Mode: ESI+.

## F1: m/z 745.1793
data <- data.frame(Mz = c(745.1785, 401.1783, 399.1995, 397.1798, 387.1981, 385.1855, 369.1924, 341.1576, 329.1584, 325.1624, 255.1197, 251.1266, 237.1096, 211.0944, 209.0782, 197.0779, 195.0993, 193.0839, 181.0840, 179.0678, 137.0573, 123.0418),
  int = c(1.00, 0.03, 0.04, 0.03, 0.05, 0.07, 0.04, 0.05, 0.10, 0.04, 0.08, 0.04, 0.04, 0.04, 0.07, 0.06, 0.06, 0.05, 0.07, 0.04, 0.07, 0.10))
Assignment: Formula candidates: C29H38NaO21+, score 0.13. Retention 12.3 min.

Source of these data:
Source: Homo sapiens
Acquired on: maXis
Method: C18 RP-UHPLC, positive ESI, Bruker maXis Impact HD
Material: feces (swab extract)
Extract: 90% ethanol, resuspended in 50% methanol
Title: feeding study
Accession: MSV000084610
